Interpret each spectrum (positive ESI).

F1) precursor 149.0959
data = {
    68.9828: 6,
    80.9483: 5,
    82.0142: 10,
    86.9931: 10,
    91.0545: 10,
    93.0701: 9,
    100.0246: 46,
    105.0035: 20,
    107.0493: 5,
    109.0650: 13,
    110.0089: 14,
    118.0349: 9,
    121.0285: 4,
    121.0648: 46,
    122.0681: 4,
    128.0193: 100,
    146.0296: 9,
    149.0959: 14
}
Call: Ion formula probably C10H13O+. Some main peaks are unassigned, so the spectrum may be mixed. tR 4.5 min.

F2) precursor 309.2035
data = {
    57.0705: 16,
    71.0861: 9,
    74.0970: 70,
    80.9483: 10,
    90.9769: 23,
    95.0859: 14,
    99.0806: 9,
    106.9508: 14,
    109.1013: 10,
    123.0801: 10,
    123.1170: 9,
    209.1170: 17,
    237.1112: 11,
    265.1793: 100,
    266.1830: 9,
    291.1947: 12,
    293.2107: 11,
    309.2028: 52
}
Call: Precursor loses H2O to 291.1947. By mass alone: 123.1170 C9H15+, 109.1013 C8H13+, 99.0806 C6H11O+, 95.0859 C7H11+, 74.0970 C4H12N+, 71.0861 C5H11+. Formula: undetermined. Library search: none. tR 4.6 min.

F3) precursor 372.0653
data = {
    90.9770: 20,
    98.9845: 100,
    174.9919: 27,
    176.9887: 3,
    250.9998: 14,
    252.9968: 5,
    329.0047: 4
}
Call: Reads as inorganic or metal-containing ion. This scan alone may not settle the call. tR 4.6 min.

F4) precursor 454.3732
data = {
    89.0601: (100, "C4H9O2+"),
    133.0859: (69, "C6H13O3+"),
    134.0892: 3,
    151.0964: (6, "C6H15O4+"),
    177.1120: (16, "C8H17O4+"),
    239.1485: (61, "C10H23O6+"),
    240.1517: 8,
    327.2010: 17
}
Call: Tentatively CCCCCCCCCCCOCCOCCOCCOCCOCCOCCO or a related isomer (C23H48O7, [M+NH4]+). tR 4.6 min.

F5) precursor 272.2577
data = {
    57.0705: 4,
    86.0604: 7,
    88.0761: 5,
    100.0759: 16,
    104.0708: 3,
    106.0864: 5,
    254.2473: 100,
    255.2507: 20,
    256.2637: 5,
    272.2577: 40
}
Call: C16H34NO2+; most likely C16H33NO2 as [M+H]+. No structure assigned. tR 4.4 min.

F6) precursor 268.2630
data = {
    55.0549: (18, "C4H7+"),
    57.0706: (30, "C4H9+"),
    60.0451: (22, "C2H6NO+"),
    67.0548: (13, "C5H7+"),
    69.0705: (64, "C5H9+"),
    71.0861: (19, "C5H11+"),
    81.0704: (22, "C6H9+"),
    83.0860: (45, "C6H11+"),
    85.1015: (10, "C6H13+"),
    95.0859: (28, "C7H11+"),
    97.1015: (34, "C7H13+"),
    109.1014: (16, "C8H13+"),
    111.1170: (21, "C8H15+"),
    123.1170: (13, "C9H15+"),
    226.2526: (41, "C15H32N+ loss of C2H2O"),
    227.2561: 11,
    251.2000: 15,
    268.2629: (100, "C17H34NO+ (precursor)")
}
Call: C17H34NO+; most likely C17H33NO as [M+H]+. No structure assigned. tR 4.6 min.

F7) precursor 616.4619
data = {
    57.0706: (30, "C4H9+"),
    59.0498: (39, "C3H7O+"),
    73.0654: (9, "C4H9O+"),
    87.0443: (7, "C4H7O2+"),
    89.0601: (100, "C4H9O2+"),
    90.0633: 4,
    117.0911: (20, "C6H13O2+"),
    133.0858: (55, "C6H13O3+"),
    175.1328: (5, "C9H19O3+"),
    177.1118: (14, "C8H17O4+"),
    187.1686: (7, "C11H23O2+")
}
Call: C30H66NO11+; most likely C30H62O11 as [M+NH4]+. No structure assigned. tR 4.4 min.

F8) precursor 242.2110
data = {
    55.0549: (24, "C4H7+"),
    67.0548: (26, "C5H7+"),
    69.0704: (38, "C5H9+"),
    81.0703: (47, "C6H9+"),
    83.0860: (33, "C6H11+"),
    95.0859: (79, "C7H11+"),
    97.1015: (44, "C7H13+"),
    107.0857: (15, "C8H11+"),
    109.1013: (47, "C8H13+"),
    121.1011: (13, "C9H13+"),
    123.1169: (25, "C9H15+"),
    133.1010: (19, "C10H13+"),
    147.1166: (13, "C11H15+ loss of C3H13NO2"),
    189.1635: (43, "C14H21+ loss of 2 H2O + NH3"),
    207.1740: (19, "C14H23O+ loss of H2O + NH3"),
    226.0806: 100,
    227.0840: 15,
    242.2109: (14, "C14H28NO2+ (precursor)")
}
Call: Ion formula C14H28NO2+; adduct and structure open. tR 4.4 min.

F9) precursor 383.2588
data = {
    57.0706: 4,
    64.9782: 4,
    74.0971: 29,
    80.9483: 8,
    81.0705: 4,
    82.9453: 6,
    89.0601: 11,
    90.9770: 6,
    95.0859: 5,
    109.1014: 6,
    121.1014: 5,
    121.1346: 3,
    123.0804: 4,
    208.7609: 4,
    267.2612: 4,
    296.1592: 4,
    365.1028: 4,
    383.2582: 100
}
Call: Ion formula probably C25H35O3+. This scan alone may not settle the call. tR 4.5 min.

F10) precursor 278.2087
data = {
    57.0706: (14, "C4H9+"),
    71.0861: (15, "C5H11+"),
    80.9483: 33,
    81.0704: (6, "C6H9+"),
    89.0601: 29,
    90.9770: 7,
    95.0859: (7, "C7H11+"),
    123.1169: (3, "C9H15+"),
    133.0859: 9,
    149.0233: 7,
    151.0964: 19,
    219.0566: 20,
    219.1741: (5, "C15H23O+ loss of H6NNaO"),
    221.2258: 4,
    235.1324: 24,
    261.1844: 3,
    263.2210: 8,
    278.2086: (100, "C15H29NNaO2+ (precursor)")
}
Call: Ion formula C15H29NNaO2+; adduct and structure open. Another ion of the same compound would help confirm this. tR 4.6 min.

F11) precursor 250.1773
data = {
    57.0707: (17, "C4H9+"),
    71.0498: (7, "C4H7O+"),
    80.9483: 31,
    81.0705: (14, "C6H9+"),
    85.0654: (16, "C5H9O+"),
    90.9773: 6,
    95.0861: (12, "C7H11+"),
    98.9846: 25,
    109.1015: (7, "C8H13+"),
    119.0857: (9, "C9H11+"),
    123.0807: (7, "C8H11O+"),
    135.1172: (7, "C10H15+"),
    147.1169: (7, "C11H15+"),
    149.0960: (6, "C10H13O+"),
    149.1326: (7, "C11H17+"),
    233.1541: 6,
    233.1899: 7,
    250.1775: (100, "C13H25NNaO2+ (precursor)")
}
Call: Ion formula C13H25NNaO2+; adduct and structure open. Another ion of the same compound would help confirm this. tR 4.6 min.

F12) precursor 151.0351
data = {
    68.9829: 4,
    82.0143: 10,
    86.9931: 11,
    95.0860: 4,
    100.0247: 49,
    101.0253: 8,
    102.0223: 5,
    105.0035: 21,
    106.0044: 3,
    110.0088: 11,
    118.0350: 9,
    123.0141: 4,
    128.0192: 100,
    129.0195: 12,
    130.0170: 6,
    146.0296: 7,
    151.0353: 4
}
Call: Likely magnesium adduct ion: MgC5H7N2O2+. tR 4.6 min.

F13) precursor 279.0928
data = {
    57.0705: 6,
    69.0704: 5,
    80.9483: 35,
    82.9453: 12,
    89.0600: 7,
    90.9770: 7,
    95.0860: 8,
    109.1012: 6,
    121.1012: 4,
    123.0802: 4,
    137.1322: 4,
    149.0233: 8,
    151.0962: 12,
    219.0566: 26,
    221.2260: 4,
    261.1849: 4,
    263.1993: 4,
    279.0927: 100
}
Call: Ion formula probably C18H16OP+. tR 4.5 min.

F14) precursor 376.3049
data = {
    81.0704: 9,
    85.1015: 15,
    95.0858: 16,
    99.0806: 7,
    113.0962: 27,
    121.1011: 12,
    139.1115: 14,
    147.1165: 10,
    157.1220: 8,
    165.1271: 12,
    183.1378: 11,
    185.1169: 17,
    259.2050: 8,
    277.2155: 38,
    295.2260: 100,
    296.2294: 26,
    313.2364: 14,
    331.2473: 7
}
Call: C20H42NO5+; most likely C20H38O5 as [M+NH4]+. No structure assigned. tR 4.4 min.

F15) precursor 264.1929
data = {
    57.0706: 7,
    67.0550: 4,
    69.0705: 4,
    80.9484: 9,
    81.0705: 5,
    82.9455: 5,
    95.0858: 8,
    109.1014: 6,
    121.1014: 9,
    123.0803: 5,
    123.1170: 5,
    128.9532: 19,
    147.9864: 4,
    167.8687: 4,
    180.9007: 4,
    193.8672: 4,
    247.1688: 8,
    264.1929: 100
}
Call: Reads as inorganic or metal-containing ion. This scan alone may not settle the call. tR 4.4 min.

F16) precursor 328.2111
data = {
    57.0706: (30, "C4H9+"),
    95.0859: (17, "C7H11+"),
    109.1013: (17, "C8H13+"),
    121.1013: (17, "C9H13+"),
    149.0960: (41, "C10H13O+"),
    191.1062: 18,
    201.1632: (28, "C15H21+"),
    229.1582: (65, "C16H21O+ loss of CH9NO4"),
    230.1618: 16,
    247.1686: 39,
    257.1530: 39,
    265.1792: 20,
    275.1636: 100,
    276.1673: 19,
    293.1744: (74, "C17H25O4+ loss of H2O + NH3"),
    293.2107: 18,
    294.1777: 21,
    311.1842: 49
}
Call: C17H30NO5+; most likely C17H26O5 as [M+NH4]+. No structure assigned. tR 4.4 min.

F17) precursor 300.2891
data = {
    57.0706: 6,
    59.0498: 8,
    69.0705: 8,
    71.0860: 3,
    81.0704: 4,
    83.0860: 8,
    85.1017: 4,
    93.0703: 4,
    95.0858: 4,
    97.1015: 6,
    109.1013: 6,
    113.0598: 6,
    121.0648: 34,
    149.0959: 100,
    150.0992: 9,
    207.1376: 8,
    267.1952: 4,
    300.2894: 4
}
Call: Ion formula probably C18H38NO2+. tR 4.5 min.

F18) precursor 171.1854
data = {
    72.0450: 6,
    72.0814: (9, "C4H10N+ loss of C6H13N"),
    86.0969: (6, "C5H12N+ loss of C5H11N"),
    88.9530: 3,
    89.0713: 7,
    100.1124: (100, "C6H14N+ loss of C4H9N"),
    101.1157: 6,
    113.1075: (18, "C6H13N2+ loss of C4H10"),
    128.1433: (9, "C8H18N+ loss of C2H5N"),
    142.1463: 67,
    143.1495: 6,
    171.1853: (13, "C10H23N2+ (precursor)")
}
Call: C10H23N2+; most likely C10H22N2 as [M+H]+. No structure assigned. tR 4.6 min.
Ranked candidates for C10H22N2 [M+H]+: N,N,N',N'-tetraethylethene-1,2-diamine, CCN(C=CN(CC)CC)CC (0.17); other (0.83)

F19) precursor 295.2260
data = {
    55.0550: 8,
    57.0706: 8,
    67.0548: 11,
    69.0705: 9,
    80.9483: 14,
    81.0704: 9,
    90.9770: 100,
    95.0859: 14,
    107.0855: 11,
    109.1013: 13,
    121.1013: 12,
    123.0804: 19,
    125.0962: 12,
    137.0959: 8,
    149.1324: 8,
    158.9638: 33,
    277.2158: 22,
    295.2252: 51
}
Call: Precursor loses H2O to 277.2158. By mass alone: 149.1324 C11H17+, 137.0959 C9H13O+, 125.0962 C8H13O+, 123.0804 C8H11O+, 121.1013 C9H13+, 109.1013 C8H13+, 107.0855 C8H11+, 95.0859 C7H11+, 81.0704 C6H9+, 69.0705 C5H9+, 67.0548 C5H7+. Formula: undetermined. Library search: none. tR 4.4 min.

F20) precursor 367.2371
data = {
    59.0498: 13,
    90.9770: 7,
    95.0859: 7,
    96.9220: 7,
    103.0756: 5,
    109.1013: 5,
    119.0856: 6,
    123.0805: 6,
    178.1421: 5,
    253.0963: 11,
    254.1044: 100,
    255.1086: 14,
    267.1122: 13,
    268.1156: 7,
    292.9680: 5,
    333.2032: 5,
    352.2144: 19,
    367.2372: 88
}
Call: Ion formula probably C23H31N2O2+. tR 4.4 min.

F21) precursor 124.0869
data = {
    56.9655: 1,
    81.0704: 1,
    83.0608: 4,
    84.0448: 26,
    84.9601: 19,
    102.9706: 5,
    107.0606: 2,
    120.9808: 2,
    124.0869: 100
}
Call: Ion formula probably C6H10N3+. This spectrum alone may not be enough to confirm it. tR 4.6 min.

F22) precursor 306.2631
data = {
    55.0550: (11, "C4H7+"),
    73.0654: (100, "C4H9O+"),
    74.0687: 5,
    90.9770: 8,
    107.0705: 4,
    145.1221: (9, "C8H17O2+")
}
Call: Ion formula probably C16H36NO4+. tR 4.5 min.

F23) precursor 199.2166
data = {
    57.0706: (6, "C4H9+"),
    62.9824: 7,
    69.0705: (9, "C5H9+"),
    74.0970: (8, "C4H12N+"),
    81.0704: (8, "C6H9+"),
    90.9771: 7,
    95.0859: (6, "C7H11+"),
    99.0807: 5,
    106.9921: 6,
    125.0026: 7,
    128.1433: (91, "C8H18N+ loss of C4H9N"),
    128.9507: 5,
    131.9741: 5,
    141.1384: (71, "C8H17N2+ loss of C4H10"),
    142.1417: 7,
    170.1775: 100,
    171.1806: 13,
    199.2165: (13, "C12H27N2+ (precursor)")
}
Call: Ion formula probably C12H27N2+. This spectrum alone may not be enough to confirm it. tR 4.6 min.

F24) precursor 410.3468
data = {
    80.9484: 12,
    89.0601: 73,
    90.9770: 7,
    107.0704: (5, "C4H11O3+"),
    133.0858: 39,
    151.0963: (7, "C6H15O4+"),
    177.1118: 4,
    195.1224: (100, "C8H19O5+"),
    196.1256: 11,
    216.9225: 5
}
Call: C21H48NO6+; most likely C21H44O6 as [M+NH4]+. No structure assigned. tR 4.5 min.

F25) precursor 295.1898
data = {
    57.0706: (31, "C4H9+"),
    80.9484: 17,
    81.0703: (9, "C6H9+"),
    83.0859: (12, "C6H11+"),
    85.0288: (52, "C4H5O2+"),
    90.9770: 100,
    95.0858: (14, "C7H11+"),
    101.0236: (24, "C4H5O3+"),
    133.1011: (12, "C10H13+"),
    139.1115: (14, "C9H15O+"),
    158.9639: 36,
    175.1116: (21, "C12H15O+"),
    193.1223: (17, "C12H17O2+"),
    221.1168: (51, "C13H17O3+ loss of C4H10O"),
    222.1204: 8,
    239.1276: (15, "C13H19O4+ loss of C4H8"),
    277.1793: 8,
    295.1897: (23, "C17H27O4+ (precursor)")
}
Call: Ion formula probably C17H27O4+. tR 4.6 min.

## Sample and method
Acquired on: Q Exactive
Run type: blank
Data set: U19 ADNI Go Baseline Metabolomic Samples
Tags: plasma
